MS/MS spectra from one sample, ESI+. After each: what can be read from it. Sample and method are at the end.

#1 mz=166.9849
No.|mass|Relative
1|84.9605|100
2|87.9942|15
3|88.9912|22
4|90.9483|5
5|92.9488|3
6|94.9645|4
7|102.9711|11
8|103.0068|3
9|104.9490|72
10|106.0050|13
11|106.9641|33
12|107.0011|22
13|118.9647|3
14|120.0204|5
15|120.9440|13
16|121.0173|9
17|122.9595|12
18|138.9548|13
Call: Reads as inorganic or metal-containing ion. Estimated probability 0.80. Eluted at 9.9 min.

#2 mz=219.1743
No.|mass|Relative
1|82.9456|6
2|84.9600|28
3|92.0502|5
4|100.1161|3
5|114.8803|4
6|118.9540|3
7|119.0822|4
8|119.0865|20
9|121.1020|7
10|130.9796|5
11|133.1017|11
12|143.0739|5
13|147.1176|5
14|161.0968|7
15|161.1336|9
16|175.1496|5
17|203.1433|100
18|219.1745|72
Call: Peaks explained: 203.1433 C14H19O+, 133.1017 C10H13+, 119.0865 C9H11+. Likely formula C15H22O ([M+H]+, ion C15H23O+). Estimated probability 0.78. Eluted at 10.1 min.

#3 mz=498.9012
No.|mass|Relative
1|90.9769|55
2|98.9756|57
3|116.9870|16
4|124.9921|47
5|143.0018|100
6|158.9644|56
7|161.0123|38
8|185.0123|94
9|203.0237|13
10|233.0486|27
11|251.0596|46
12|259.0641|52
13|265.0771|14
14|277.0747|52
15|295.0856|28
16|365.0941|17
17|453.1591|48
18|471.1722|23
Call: Probably not a sample metabolite as such: salt cluster ion, C7H3O10F6Na6+. This scan alone may not settle the call. Estimated probability 0.94. Eluted at 9.7 min.

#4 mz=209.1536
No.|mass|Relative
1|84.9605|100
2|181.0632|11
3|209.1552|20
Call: Composition C13H21O2+; not identified further. This scan alone may not settle the call. Much of the strong signal is not assigned to this ion. Eluted at 9.5 min.

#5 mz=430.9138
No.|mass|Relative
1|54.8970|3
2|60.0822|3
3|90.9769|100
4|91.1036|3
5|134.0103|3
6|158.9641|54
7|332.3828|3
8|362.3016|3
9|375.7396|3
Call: Reads as inorganic or metal-containing ion. Estimated probability 0.65. Eluted at 10.3 min.

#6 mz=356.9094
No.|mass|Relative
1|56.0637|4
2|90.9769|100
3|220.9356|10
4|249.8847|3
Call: Reads as inorganic or metal-containing ion. Estimated probability 0.65. Eluted at 10.0 min.

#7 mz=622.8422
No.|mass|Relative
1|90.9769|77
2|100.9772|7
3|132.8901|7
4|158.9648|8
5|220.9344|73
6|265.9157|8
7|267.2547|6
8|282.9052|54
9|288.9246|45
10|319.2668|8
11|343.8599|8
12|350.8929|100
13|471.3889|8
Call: Reads as inorganic or metal-containing ion. Estimated probability 0.80. Eluted at 10.3 min.

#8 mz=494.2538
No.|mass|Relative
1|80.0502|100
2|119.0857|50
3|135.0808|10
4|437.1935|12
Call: Small ions: 135.0808 C9H11O+, 119.0857 C9H11+. Formula: undetermined. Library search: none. Eluted at 9.7 min.

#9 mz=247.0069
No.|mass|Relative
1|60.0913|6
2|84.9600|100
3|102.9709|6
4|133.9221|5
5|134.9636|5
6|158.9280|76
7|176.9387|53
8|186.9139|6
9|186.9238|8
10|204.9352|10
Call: Reads as inorganic or metal-containing ion. Estimated probability 0.80. Eluted at 10.4 min.

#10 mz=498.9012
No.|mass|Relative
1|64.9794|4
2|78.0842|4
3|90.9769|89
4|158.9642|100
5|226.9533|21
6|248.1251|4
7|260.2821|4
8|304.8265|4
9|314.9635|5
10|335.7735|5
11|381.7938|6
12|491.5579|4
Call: Probably not a sample metabolite as such: salt cluster ion, C7H3O10F6Na6+. Estimated probability 0.96. Eluted at 10.2 min.

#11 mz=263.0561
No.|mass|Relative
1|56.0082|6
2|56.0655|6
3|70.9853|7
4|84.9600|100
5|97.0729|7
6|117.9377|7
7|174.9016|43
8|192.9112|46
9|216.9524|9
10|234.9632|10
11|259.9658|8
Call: Reads as inorganic or metal-containing ion. Estimated probability 0.80. Eluted at 9.5 min.

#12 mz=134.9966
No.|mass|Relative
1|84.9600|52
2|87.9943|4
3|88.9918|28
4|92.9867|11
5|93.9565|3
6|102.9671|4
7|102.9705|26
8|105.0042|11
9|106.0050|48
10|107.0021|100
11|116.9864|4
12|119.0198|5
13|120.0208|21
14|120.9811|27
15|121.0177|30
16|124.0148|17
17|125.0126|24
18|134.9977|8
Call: Probably not a sample metabolite as such: calcium adduct ion, CaC2H7O4+. Estimated probability 0.91. Eluted at 10.3 min.

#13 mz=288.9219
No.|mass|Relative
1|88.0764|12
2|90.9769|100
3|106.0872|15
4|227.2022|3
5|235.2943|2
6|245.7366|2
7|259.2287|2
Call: Reads as inorganic or metal-containing ion. Estimated probability 0.80. Eluted at 10.1 min.

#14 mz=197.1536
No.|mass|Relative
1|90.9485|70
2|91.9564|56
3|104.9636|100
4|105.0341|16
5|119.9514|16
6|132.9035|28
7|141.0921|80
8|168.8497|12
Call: Reads as inorganic or metal-containing ion. Estimated probability 0.80. Eluted at 10.1 min.

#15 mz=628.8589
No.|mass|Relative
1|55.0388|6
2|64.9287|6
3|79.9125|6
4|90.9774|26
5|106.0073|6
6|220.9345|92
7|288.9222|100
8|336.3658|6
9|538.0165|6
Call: Reads as inorganic or metal-containing ion. Estimated probability 0.80. Eluted at 9.5 min.

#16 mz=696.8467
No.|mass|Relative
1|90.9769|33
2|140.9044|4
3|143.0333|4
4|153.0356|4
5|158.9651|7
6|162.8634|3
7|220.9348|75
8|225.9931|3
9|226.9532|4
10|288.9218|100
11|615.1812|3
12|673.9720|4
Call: Reads as inorganic or metal-containing ion. Estimated probability 0.80. Eluted at 10.2 min.

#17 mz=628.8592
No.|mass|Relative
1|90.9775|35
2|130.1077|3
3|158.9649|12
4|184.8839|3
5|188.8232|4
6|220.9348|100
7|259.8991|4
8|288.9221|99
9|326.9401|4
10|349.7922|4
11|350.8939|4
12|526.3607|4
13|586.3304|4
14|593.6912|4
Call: Reads as inorganic or metal-containing ion. Estimated probability 0.80. Eluted at 10.2 min.

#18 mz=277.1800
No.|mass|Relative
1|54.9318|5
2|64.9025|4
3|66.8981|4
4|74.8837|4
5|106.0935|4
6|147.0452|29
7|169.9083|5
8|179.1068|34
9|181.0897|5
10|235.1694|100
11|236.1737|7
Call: Mass differences fit C2H2O to 235.1694. Composition C17H25O3+; not identified further. This scan alone may not settle the call. Estimated probability 0.95. Eluted at 10.0 min.

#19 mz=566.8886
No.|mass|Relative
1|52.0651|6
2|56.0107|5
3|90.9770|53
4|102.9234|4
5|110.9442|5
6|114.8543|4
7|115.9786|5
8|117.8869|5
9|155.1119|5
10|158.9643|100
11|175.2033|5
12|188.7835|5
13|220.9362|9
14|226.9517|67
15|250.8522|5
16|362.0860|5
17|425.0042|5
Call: Reads as inorganic or metal-containing ion. Estimated probability 0.80. Eluted at 9.8 min.

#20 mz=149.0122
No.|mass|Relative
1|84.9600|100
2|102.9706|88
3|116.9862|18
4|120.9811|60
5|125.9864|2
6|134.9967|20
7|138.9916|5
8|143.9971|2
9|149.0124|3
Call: Reads as inorganic or metal-containing ion. Estimated probability 0.80. Eluted at 9.9 min.

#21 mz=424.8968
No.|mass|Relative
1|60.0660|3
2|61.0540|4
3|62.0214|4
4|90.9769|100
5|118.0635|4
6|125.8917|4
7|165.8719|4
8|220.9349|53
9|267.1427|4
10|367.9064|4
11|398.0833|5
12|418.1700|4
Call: Reads as inorganic or metal-containing ion. Estimated probability 0.65. Eluted at 9.9 min.

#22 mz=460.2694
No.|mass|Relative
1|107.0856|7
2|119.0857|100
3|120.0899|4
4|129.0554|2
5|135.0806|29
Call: Ion formula probably C26H38NO6+. This scan alone may not settle the call. Estimated probability 0.78. Eluted at 9.7 min.

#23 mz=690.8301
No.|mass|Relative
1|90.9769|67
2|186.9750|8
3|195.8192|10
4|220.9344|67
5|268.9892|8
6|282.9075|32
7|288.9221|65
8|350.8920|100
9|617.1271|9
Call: Reads as inorganic or metal-containing ion. Estimated probability 0.80. Eluted at 10.3 min.

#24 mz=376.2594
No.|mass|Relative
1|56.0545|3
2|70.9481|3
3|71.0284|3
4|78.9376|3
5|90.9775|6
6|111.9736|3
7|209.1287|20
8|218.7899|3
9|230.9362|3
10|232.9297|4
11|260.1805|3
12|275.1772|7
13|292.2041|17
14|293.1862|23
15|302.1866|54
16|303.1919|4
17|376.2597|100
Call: Tentatively CC(C)(C)C(=O)Nc1cc(NC(=O)C(C)(C)C)cc(NC(=O)C(C)(C)C)c1 (C21H33N3O3, [M+H]+). Class: Benzene and substituted derivatives. This scan alone may not settle the call. Estimated probability 0.65. Eluted at 9.5 min.
Candidates for C21H33N3O3 [M+H]+, with the chance of each: 0.65 CC(C)(C)C(=O)Nc1cc(NC(=O)C(C)(C)C)cc(NC(=O)C(C)(C)C)c1 | 0.35 something else

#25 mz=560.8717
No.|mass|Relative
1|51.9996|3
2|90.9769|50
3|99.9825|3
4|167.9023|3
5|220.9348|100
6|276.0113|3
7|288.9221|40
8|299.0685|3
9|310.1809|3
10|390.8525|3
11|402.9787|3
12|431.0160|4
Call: Reads as inorganic or metal-containing ion. Estimated probability 0.80. Eluted at 10.1 min.

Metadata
Instrument: Thermo Fusion
Material: metabolite standards
Run type: standard
Dataset: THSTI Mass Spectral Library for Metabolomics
